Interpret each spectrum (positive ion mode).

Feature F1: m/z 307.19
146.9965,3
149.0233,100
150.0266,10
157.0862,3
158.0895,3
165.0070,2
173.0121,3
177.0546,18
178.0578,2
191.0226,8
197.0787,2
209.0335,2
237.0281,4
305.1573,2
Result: No formula scored well. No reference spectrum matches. RT 23.8 min.

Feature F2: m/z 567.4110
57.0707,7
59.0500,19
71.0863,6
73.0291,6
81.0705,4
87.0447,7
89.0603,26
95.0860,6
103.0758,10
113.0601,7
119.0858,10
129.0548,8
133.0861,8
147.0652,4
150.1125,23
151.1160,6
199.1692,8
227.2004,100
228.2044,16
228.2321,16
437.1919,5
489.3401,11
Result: Fragments with one fitting formula: 150.1125 C6H16NO3+, 133.0861 C6H13O3+, 129.0548 C6H9O3+, 119.0858 C9H11+, 113.0601 C6H9O2+, 103.0758 C5H11O2+, 95.0860 C7H11+, 89.0603 C4H9O2+, 87.0447 C4H7O2+, 73.0291 C3H5O2+, 71.0863 C5H11+, 59.0500 C3H7O+, 57.0707 C4H9+. No formula scored well. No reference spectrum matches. RT 23.8 min.

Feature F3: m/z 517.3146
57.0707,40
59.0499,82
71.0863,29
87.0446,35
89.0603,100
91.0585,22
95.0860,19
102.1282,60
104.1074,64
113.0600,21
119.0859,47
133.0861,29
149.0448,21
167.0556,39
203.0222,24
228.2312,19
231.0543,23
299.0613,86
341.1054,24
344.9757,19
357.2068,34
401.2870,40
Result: Fragments with one fitting formula: 133.0861 C6H13O3+, 119.0859 C9H11+, 113.0600 C6H9O2+, 104.1074 C5H14NO+, 102.1282 C6H16N+, 95.0860 C7H11+, 89.0603 C4H9O2+, 87.0446 C4H7O2+, 71.0863 C5H11+, 59.0499 C3H7O+, 57.0707 C4H9+. No formula scored well. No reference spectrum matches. RT 23.9 min.

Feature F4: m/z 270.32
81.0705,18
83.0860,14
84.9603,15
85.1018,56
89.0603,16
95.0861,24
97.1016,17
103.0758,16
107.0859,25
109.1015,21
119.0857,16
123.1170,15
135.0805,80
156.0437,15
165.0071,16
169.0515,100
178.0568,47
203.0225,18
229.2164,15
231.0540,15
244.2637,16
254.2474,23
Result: No formula scored well. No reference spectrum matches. RT 23.9 min.

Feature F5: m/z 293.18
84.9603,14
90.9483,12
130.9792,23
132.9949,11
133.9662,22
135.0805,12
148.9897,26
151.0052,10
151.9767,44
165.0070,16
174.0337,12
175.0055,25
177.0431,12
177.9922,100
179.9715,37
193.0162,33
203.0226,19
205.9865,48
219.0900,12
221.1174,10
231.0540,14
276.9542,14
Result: No formula scored well. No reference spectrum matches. RT 23.9 min.

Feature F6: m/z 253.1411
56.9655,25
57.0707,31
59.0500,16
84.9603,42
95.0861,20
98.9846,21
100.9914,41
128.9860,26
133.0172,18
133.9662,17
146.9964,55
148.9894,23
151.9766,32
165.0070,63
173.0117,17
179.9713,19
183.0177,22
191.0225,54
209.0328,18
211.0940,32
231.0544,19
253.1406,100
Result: Fragments with one fitting formula: 95.0861 C7H11+, 59.0500 C3H7O+, 57.0707 C4H9+. No formula scored well. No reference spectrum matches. RT 23.9 min.

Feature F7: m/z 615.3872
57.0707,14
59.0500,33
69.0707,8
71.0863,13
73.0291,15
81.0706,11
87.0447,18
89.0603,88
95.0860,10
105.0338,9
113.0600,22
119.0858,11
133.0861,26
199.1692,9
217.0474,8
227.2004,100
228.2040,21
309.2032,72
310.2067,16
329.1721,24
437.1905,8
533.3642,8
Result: Fragments with one fitting formula: 133.0861 C6H13O3+, 119.0858 C9H11+, 113.0600 C6H9O2+, 95.0860 C7H11+, 89.0603 C4H9O2+, 87.0447 C4H7O2+, 81.0706 C6H9+, 73.0291 C3H5O2+, 71.0863 C5H11+, 69.0707 C5H9+, 59.0500 C3H7O+, 57.0707 C4H9+. No formula scored well. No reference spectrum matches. RT 23.9 min.

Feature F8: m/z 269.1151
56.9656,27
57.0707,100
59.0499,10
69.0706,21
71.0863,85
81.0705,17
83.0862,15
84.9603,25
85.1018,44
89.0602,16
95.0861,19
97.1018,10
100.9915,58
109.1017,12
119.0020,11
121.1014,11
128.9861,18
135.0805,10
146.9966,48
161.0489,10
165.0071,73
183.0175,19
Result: Fragments with one fitting formula: 121.1014 C9H13+, 109.1017 C8H13+, 97.1018 C7H13+, 95.0861 C7H11+, 89.0602 C4H9O2+, 85.1018 C6H13+, 83.0862 C6H11+, 81.0705 C6H9+, 71.0863 C5H11+, 69.0706 C5H9+, 59.0499 C3H7O+, 57.0707 C4H9+. No formula scored well. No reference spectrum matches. RT 23.9 min.

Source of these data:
Species: Theonella swinhoei
MS platform: Q Exactive
Study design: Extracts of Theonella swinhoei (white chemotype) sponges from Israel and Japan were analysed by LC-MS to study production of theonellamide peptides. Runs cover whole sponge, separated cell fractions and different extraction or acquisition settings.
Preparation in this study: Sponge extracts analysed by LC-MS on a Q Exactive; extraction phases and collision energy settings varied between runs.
Title: Theonella swinhoei (white chemotype)
